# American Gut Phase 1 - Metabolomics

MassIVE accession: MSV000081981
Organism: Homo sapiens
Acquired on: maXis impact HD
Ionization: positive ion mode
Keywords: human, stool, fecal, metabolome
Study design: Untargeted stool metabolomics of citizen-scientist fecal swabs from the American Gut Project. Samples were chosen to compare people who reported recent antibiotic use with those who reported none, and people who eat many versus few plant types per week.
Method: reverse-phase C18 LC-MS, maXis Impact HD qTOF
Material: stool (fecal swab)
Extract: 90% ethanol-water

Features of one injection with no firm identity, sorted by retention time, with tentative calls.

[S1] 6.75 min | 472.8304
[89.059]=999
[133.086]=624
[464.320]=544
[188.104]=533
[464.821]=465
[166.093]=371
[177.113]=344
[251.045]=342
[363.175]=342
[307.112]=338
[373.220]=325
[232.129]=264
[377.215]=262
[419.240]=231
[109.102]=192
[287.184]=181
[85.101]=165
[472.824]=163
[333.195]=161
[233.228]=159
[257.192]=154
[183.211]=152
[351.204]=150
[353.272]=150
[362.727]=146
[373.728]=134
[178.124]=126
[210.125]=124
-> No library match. No confident formula. Small ions: 133.086 C6H13O3+, 89.059 C4H9O2+, 85.101 C6H13+. Commonly read as 133.086 (polyethylene glycol unit), 89.059 (polyethylene glycol unit), though other structures fit.

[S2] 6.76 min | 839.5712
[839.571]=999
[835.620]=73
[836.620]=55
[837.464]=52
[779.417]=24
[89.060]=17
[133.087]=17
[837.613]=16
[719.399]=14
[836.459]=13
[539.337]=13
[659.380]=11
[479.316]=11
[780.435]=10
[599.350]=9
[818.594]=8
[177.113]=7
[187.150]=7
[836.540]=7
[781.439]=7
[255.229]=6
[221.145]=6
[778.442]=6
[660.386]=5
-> Ion formula probably C41H84NaO15+. This ion alone may not settle the call.

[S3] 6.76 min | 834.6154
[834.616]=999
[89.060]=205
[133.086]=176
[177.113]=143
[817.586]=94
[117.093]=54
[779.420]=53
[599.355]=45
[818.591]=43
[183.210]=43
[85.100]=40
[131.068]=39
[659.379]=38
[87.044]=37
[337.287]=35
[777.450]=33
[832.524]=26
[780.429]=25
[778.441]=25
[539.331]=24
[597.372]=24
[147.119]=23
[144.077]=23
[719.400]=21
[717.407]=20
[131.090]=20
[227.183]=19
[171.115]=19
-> Ion formula probably C41H88NO15+. A better scan would help confirm this.

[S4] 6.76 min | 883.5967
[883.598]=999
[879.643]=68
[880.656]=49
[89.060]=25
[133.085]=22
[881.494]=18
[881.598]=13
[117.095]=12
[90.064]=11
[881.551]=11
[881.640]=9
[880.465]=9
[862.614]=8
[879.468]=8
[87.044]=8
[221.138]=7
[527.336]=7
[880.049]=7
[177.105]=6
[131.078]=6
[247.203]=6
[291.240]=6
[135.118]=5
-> Ion formula probably C43H88NaO16+. This ion alone may not settle the call.

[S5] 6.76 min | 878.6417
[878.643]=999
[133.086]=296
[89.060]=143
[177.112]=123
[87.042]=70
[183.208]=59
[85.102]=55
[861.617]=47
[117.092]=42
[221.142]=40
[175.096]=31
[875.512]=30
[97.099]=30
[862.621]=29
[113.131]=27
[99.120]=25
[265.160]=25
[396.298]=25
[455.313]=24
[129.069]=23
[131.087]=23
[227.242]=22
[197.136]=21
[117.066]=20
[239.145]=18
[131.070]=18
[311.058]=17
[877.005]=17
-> [M+NH4]+ of C43H88O16; probably CCCCCCCCCCCCCOCCOCCOCCOCCOCCOCCOCCOCCOCCOCCOCCOCCOCCOCCOCCO or a near isomer. Likely class: Organooxygen compounds.
Structure candidates for C43H88O16 [M+NH4]+, most likely first: 0.70 CCCCCCCCCCCCCOCCOCCOCCOCCOCCOCCOCCOCCOCCOCCOCCOCCOCCOCCOCCO; 0.30 something else
Peak formulas, by exact mass: 85.102 C6H13+; 89.060 C4H9O2+; 129.069 C10H9+; 131.070 C6H11O3+; 133.086 C6H13O3+; 177.112 C8H17O4+; 265.160 C19H21O+; 861.617 C43H89O16+ (loss of NH3); 878.643 C43H92NO16+ precursor

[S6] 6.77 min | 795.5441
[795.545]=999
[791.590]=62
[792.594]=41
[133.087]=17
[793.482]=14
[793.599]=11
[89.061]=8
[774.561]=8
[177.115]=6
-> Composition C39H80NaO14+; not identified further. This ion alone may not settle the call.

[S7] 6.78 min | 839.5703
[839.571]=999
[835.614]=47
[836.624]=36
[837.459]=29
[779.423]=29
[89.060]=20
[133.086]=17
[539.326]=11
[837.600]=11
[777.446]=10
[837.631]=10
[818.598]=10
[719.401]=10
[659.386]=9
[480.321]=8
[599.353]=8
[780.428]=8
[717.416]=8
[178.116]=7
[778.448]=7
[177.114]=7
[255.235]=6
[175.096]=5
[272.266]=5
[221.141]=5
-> Ion formula probably C41H84NaO15+. This ion alone may not settle the call.

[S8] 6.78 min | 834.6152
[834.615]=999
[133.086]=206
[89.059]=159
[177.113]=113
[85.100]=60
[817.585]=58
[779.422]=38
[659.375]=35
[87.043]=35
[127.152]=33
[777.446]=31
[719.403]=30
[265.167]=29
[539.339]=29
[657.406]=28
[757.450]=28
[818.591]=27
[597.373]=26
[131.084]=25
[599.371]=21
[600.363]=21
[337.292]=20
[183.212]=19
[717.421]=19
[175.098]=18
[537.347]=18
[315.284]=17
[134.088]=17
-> Ion formula probably C41H88NO15+. A better scan would help confirm this.

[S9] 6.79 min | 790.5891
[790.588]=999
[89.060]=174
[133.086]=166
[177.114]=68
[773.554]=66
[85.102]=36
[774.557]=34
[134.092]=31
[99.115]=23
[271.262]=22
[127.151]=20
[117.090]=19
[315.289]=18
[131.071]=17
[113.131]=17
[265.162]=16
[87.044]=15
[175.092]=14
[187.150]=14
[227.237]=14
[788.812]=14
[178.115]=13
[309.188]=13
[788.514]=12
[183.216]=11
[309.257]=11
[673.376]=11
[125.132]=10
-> Ion C39H84NO14+, likely [M+NH4]+ of C39H80O14; structure open. Likely class: Organooxygen compounds.
Structure candidates for C39H80O14 [M+NH4]+, most likely first: 0.37 CCCCCCCCCCCCCOCCOCCOCCOCCOCCOCCOCCOCCOCCOCCOCCOCCOCCO; 0.06 CC(C)CCCCCCCCCCOCCOCCOCCOCCOCCOCCOCCOCCOCCOCCOCCOCCOCCO; 0.57 something else
Peak formulas, by exact mass: 85.102 C6H13+; 87.044 C4H7O2+; 89.060 C4H9O2+; 117.090 C6H13O2+; 125.132 C9H17+; 131.071 C6H11O3+; 133.086 C6H13O3+; 227.237 C15H31O+; 271.262 C17H35O2+; 309.257 C23H33+; 315.289 C19H39O3+; 774.557 C38H80NO14+ (loss of CH4); 790.588 C39H84NO14+ precursor

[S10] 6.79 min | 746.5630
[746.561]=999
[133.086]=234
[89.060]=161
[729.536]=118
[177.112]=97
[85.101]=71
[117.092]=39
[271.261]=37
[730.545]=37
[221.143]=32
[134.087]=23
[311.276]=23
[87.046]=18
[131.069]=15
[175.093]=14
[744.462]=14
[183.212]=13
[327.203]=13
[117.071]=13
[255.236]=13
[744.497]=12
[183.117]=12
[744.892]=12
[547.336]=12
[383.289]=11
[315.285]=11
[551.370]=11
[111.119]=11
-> Ion formula probably C37H80NO13+. A better scan would help confirm this.
Structure candidates for C37H76O13 [M+NH4]+, most likely first: 0.20 CCCCCCCCCCCCCOCCOCCOCCOCCOCCOCCOCCOCCOCCOCCOCCOCCO; 0.80 something else
Peak formulas, by exact mass: 85.101 C6H13+; 89.060 C4H9O2+; 133.086 C6H13O3+; 177.112 C8H17O4+; 183.117 C14H15+; 729.536 C37H77O13+ (loss of NH3); 746.561 C37H80NO13+ precursor

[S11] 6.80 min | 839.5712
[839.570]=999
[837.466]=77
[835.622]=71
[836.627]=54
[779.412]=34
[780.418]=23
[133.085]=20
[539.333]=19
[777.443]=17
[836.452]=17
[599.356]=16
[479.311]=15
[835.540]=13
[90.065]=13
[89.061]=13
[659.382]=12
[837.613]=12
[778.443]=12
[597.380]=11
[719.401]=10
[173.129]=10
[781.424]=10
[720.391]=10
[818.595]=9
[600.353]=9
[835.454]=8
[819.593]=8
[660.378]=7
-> Ion formula probably C41H84NaO15+. This ion alone may not settle the call.

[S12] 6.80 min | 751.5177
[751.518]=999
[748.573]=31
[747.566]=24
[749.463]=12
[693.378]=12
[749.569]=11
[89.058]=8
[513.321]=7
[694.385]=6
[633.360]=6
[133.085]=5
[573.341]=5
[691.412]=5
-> Composition C37H76NaO13+; not identified further. This ion alone may not settle the call.

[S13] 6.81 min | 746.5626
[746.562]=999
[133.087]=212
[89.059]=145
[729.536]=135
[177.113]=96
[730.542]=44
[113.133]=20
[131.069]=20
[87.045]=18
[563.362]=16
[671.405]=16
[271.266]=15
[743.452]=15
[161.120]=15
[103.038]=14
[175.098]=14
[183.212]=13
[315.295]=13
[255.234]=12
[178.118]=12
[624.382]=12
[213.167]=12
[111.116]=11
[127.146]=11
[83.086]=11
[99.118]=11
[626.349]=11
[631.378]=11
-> [M+NH4]+ of C37H76O13; a weak lead is CCCCCCCCCCCCCOCCOCCOCCOCCOCCOCCOCCOCCOCCOCCOCCOCCO or something close to it. Likely class: Organooxygen compounds. A better scan would help confirm this.
Structure candidates for C37H76O13 [M+NH4]+, most likely first: 0.36 CCCCCCCCCCCCCOCCOCCOCCOCCOCCOCCOCCOCCOCCOCCOCCOCCO; 0.64 something else
Peak formulas, by exact mass: 83.086 C6H11+; 89.059 C4H9O2+; 111.116 C8H15+; 113.133 C8H17+; 131.069 C6H11O3+; 133.087 C6H13O3+; 177.113 C8H17O4+; 729.536 C37H77O13+ (loss of NH3); 746.562 C37H80NO13+ precursor

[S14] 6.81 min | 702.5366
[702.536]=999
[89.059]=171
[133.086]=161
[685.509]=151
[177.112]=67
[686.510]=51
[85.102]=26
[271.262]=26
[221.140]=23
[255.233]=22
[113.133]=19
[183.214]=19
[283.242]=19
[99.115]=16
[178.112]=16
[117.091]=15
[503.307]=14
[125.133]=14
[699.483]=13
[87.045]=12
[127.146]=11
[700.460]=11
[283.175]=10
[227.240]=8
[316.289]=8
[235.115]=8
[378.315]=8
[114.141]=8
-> [M+NH4]+ of C35H72O12; a weak lead is CCCCCCCCCCCCCOCCOCCOCCOCCOCCOCCOCCOCCOCCOCCOCCO or something close to it. Likely class: Organooxygen compounds.
Structure candidates for C35H72O12 [M+NH4]+, most likely first: 0.41 CCCCCCCCCCCCCOCCOCCOCCOCCOCCOCCOCCOCCOCCOCCOCCO; 0.07 CC(C)CCCCCCCCCCOCCOCCOCCOCCOCCOCCOCCOCCOCCOCCOCCO; 0.52 something else
Peak formulas, by exact mass: 85.102 C6H13+; 87.045 C4H7O2+; 89.059 C4H9O2+; 113.133 C8H17+; 117.091 C6H13O2+; 125.133 C9H17+; 133.086 C6H13O3+; 177.112 C8H17O4+; 221.140 C13H19NO2+•; 255.233 C16H31O2+; 283.175 C12H27O7+; 283.242 C21H31+; 378.315 C27H40N+; 503.307 C22H47O12+ (loss of C13H29N); 685.509 C35H73O12+ (loss of NH3); 702.536 C35H76NO12+ precursor

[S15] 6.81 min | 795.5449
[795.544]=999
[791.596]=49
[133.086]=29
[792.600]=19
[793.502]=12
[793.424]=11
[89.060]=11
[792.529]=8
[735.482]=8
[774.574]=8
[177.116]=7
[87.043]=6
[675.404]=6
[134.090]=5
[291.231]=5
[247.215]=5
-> Ion formula probably C39H80NaO14+. This ion alone may not settle the call.

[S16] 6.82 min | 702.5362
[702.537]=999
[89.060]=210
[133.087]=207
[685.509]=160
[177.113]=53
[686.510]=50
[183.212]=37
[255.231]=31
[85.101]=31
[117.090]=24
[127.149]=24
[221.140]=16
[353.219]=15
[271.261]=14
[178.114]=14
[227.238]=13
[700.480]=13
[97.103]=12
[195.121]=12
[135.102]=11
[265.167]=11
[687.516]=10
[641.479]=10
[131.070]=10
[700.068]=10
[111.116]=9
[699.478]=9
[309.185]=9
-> [M+NH4]+ of C35H72O12; a weak lead is CCCCCCCCCCCCCOCCOCCOCCOCCOCCOCCOCCOCCOCCOCCOCCO or something close to it. Likely class: Organooxygen compounds.
Structure candidates for C35H72O12 [M+NH4]+, most likely first: 0.41 CCCCCCCCCCCCCOCCOCCOCCOCCOCCOCCOCCOCCOCCOCCOCCO; 0.07 CC(C)CCCCCCCCCCOCCOCCOCCOCCOCCOCCOCCOCCOCCOCCOCCO; 0.52 something else
Peak formulas, by exact mass: 85.101 C6H13+; 89.060 C4H9O2+; 131.070 C6H11O3+; 133.087 C6H13O3+; 135.102 C6H15O3+; 177.113 C8H17O4+; 227.238 C15H31O+; 255.231 C16H31O2+; 309.185 C21H25O2+; 685.509 C35H73O12+ (loss of NH3); 702.537 C35H76NO12+ precursor

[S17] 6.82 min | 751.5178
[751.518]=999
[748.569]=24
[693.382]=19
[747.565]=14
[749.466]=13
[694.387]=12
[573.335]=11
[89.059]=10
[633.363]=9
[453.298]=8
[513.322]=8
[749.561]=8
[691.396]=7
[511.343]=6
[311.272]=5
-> Ion formula probably C37H76NaO13+. This ion alone may not settle the call.

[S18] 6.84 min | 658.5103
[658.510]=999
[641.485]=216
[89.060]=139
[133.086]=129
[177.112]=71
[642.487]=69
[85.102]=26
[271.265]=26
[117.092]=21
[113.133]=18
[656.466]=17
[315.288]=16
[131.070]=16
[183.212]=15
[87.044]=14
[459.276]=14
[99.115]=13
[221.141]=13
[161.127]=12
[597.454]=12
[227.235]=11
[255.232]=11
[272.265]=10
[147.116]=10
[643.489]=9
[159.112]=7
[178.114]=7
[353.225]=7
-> [M+NH4]+ of C33H68O11; a weak lead is C13-Alcohol-10-ethoxylate, CCCCCCCCCCCCCOCCOCCOCCOCCOCCOCCOCCOCCOCCOCCO or something close to it. Likely class: Organooxygen compounds.
Structure candidates for C33H68O11 [M+NH4]+, most likely first: 0.40 C13-Alcohol-10-ethoxylate, CCCCCCCCCCCCCOCCOCCOCCOCCOCCOCCOCCOCCOCCOCCO; 0.07 CC(C)CCCCCCCCCCOCCOCCOCCOCCOCCOCCOCCOCCOCCOCCO; 0.53 something else
Peak formulas, by exact mass: 85.102 C6H13+; 87.044 C4H7O2+; 89.060 C4H9O2+; 113.133 C8H17+; 117.092 C6H13O2+; 131.070 C6H11O3+; 133.086 C6H13O3+; 177.112 C8H17O4+; 183.212 C13H27+; 255.232 C16H31O2+; 315.288 C19H39O3+; 641.485 C33H69O11+ (loss of NH3); 658.510 C33H72NO11+ precursor

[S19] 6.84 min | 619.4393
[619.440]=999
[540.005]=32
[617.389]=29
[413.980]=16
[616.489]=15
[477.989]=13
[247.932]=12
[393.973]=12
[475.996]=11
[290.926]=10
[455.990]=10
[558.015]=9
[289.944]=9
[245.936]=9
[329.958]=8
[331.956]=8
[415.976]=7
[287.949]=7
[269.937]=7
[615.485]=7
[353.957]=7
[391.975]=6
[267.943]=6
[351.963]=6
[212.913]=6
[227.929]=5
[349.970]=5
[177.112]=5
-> Ion formula probably C31H64NaO10+. This ion alone may not settle the call.
